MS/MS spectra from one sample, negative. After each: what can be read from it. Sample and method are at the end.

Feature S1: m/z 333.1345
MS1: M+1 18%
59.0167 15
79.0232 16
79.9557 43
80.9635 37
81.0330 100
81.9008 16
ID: Best ion formula, uncertain: C18H21O6-. Another ion of the same compound would help confirm this. Some main peaks are unassigned, so the spectrum may be mixed. Observed at 3.4 min. Energy setting: 60.

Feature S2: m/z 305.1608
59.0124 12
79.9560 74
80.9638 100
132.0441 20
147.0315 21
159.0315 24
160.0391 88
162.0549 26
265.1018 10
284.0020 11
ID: Composition C14H25O7-; not identified further. Another ion of the same compound would help confirm this. The spectrum may be mixed. Observed at 3.1 min. Energy setting: 60.

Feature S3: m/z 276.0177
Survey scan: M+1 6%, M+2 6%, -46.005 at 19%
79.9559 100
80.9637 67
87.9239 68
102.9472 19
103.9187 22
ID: Reads as inorganic or metal-containing ion. Observed at 2.9 min. Energy setting: 60.

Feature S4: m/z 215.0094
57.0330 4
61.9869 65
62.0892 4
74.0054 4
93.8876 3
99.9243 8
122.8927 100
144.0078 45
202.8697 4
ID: Reads as inorganic or metal-containing ion. The spectrum may be mixed. Observed at 3.2 min. Energy setting: 60.

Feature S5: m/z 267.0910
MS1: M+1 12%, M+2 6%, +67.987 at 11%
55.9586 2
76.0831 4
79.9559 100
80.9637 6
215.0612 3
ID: Best ion formula, uncertain: C10H19O6S-. Observed at 3.1 min. Energy setting: 60.

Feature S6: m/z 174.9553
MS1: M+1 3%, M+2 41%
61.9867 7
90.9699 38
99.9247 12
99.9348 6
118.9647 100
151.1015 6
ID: Reads as inorganic or metal-containing ion. Observed at 3.1 min. Energy setting: 60.

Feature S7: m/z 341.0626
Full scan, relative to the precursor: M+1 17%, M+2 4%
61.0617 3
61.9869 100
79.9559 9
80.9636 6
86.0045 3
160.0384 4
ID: Reads as inorganic or metal-containing ion. Observed at 3.2 min. Energy setting: 60.

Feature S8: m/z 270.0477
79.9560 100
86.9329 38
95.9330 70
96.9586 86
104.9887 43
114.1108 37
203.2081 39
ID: Reads as inorganic or metal-containing ion. Observed at 3.0 min. Energy setting: 60.

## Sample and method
Organism: Rattus norvegicus
Instrument: Thermo Q Exactive Orbitrap
Preparation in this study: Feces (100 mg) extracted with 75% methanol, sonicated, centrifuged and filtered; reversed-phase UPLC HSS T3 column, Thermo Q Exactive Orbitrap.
Dose: 0.07875 g/kg body weight
Treatment: Rhododendron molle extract
Time: 2 weeks
Health: CCl4-induced liver fibrosis
Material: feces
Title: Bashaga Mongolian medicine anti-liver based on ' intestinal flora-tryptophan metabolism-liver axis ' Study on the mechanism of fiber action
